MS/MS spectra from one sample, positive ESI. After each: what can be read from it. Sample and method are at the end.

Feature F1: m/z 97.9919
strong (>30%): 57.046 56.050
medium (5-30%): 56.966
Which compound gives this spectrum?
No annotation. Eluted at 10.4 min.

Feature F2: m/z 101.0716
strong (>30%): 60.045 [C2H6NO+ (loss of C2H3N)] 59.061 [C2H7N2+ (loss of C2H2O)] 56.966
medium (5-30%): 88.024 61.041 79.018
Annotation?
Tentative composition C4H9N2O+. Eluted at 10.2 min.

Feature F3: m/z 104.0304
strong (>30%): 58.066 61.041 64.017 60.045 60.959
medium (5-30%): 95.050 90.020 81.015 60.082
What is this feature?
Unassigned. Eluted at 10.2 min.

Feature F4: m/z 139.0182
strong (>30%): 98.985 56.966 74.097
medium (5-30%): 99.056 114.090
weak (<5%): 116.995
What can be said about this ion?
Likely inorganic or metal-containing ion. Eluted at 10.2 min.

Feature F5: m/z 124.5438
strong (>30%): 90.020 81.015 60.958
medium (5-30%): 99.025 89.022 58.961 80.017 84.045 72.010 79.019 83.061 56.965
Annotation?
Unassigned. Eluted at 10.3 min.

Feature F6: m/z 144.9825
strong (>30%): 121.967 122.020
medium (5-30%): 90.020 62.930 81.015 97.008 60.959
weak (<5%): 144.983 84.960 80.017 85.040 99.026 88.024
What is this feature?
Likely inorganic or metal-containing ion. Eluted at 10.2 min.

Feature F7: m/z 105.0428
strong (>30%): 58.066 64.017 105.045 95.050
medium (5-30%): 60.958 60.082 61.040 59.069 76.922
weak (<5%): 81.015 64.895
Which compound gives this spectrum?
Unassigned. Eluted at 10.3 min.

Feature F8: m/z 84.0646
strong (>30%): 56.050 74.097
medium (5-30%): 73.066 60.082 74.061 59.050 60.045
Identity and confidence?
Unknown. Eluted at 10.2 min.

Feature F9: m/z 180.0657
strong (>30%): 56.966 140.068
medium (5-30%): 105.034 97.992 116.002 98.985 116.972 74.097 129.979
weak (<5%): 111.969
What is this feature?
Tentative composition C9H10NO3+. Much of the strong signal is not assigned to this ion. Eluted at 10.3 min.

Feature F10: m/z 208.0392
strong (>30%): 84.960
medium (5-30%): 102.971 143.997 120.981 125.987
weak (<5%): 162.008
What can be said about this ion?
Probably not a sample metabolite as such: calcium adduct ion, CaC7H10N3O2+. Eluted at 10.4 min.

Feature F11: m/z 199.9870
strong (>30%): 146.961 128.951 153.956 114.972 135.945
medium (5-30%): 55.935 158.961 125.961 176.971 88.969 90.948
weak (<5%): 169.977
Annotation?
Likely inorganic or metal-containing ion. Eluted at 10.2 min.

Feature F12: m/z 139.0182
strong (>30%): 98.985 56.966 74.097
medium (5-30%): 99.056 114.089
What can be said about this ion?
Likely inorganic or metal-containing ion. Eluted at 10.4 min.

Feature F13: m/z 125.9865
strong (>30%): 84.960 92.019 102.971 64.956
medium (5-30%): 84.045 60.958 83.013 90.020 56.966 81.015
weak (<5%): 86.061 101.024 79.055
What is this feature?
Likely inorganic or metal-containing ion. Eluted at 10.2 min.

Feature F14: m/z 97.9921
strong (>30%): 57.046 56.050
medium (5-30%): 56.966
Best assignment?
Unassigned. Eluted at 10.2 min.

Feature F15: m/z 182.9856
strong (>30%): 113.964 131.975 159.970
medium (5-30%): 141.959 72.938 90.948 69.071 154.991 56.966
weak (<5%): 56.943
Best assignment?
Likely inorganic or metal-containing ion. Eluted at 10.2 min.

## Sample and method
Source: Equus caballus
Health: equine metabolic syndrome
Material: blood plasma
Method: dd-MS2 acquisition
Study: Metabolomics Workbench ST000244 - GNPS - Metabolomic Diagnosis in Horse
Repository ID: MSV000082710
